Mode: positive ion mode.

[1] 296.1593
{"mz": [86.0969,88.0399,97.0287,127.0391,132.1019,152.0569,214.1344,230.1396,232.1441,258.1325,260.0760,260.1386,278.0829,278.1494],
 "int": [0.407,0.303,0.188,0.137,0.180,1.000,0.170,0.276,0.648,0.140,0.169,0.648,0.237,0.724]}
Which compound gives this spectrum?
Precursor loses H2O to 278.1494, 2 H2O to 260.1386, CH2O2 + H2O to 232.1441. Small ions: 132.1019 C6H14NO2+, 127.0391 C6H7O3+, 97.0287 C5H5O2+, 88.0399 C3H6NO2+, 86.0969 C5H12N+. It comes off at 0.4 min.

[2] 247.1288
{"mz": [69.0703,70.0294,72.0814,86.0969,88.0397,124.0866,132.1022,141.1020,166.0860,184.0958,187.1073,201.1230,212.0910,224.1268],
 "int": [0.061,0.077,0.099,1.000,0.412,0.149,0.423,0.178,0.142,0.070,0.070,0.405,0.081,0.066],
 "ann": ["C5H9+","C3H4NO+","C4H10N+","C5H12N+","C3H6NO2+","","C6H14NO2+","C7H13N2O+","C9H12NO2+ (CH7NO3 lost)","","C8H15N2O3+ (C2H4O2 lost)","C9H17N2O3+ (CH2O2 lost)","",""]}
What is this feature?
Tentatively aspartylleucine, CC(C)CC(NC(=O)C(N)CC(=O)O)C(=O)O or a related isomer (C10H18N2O5, [M+H]+). Class: Carboxylic acids and derivatives. It comes off at 0.4 min.
Ranked candidates for C10H18N2O5 [M+H]+: aspartylleucine, CC(C)CC(NC(=O)C(N)CC(=O)O)C(=O)O: 64%; Asp-Ile, CCC(C)C(NC(=O)C(N)CC(=O)O)C(=O)O: 8%; none of these: 28%

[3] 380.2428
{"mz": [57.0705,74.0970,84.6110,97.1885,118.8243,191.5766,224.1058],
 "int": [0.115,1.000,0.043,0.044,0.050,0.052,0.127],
 "ann": ["C4H9+","C4H12N+","","","","",""]}
Best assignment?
Ion C21H34NO5+, likely [M+H]+ of C21H33NO5; structure open. It comes off at 4.3 min.

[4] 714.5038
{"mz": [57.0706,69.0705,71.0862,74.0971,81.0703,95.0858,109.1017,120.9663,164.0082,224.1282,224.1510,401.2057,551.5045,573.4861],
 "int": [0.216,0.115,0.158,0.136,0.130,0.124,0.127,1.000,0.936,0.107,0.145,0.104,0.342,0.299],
 "ann": ["C4H9+","C5H9+","C5H11+","C4H12N+","C6H9+","C7H11+","C8H13+","","C2H8NNaO4P+","C12H18NO3+","","","C35H67O4+","C35H66NaO4+"]}
Identity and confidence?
Composition C37H74NNaO8P+; not identified further. Class: Glycerophospholipids. It comes off at 6.0 min.

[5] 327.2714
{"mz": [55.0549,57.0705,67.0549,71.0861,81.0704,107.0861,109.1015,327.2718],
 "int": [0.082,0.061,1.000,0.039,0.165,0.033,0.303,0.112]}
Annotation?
Small ions: 109.1015 C8H13+, 81.0704 C6H9+. It comes off at 6.2 min.

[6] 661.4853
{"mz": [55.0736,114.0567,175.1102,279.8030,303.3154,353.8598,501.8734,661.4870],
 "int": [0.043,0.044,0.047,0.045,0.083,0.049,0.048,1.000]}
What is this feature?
Composition C34H70NaO10+; not identified further. Another ion of the same compound would help confirm this. It comes off at 6.3 min.

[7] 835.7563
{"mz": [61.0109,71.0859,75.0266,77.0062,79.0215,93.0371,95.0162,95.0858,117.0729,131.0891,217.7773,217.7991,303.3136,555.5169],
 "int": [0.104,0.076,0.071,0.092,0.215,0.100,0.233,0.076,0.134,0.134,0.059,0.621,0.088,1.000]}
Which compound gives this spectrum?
Small ions: 95.0858 C7H11+, 71.0859 C5H11+. It comes off at 6.4 min.

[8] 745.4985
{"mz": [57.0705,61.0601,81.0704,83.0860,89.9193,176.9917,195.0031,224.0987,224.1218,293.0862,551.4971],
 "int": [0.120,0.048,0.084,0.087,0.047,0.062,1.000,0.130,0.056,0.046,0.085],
 "ann": ["C4H9+","","C6H9+","C6H11+","","C3H7NaO5P+","C3H9NaO6P+","","","",""]}
Which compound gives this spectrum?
Ion formula probably C38H75NaO10P+. It comes off at 8.1 min.

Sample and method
Organisms in the study include: Botrytis cinerea, Bacillus subtilis
Mass spectrometer: Q Exactive HF
Method: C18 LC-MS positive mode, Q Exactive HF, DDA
Dataset: Botrytis-Bacillus - Interaction
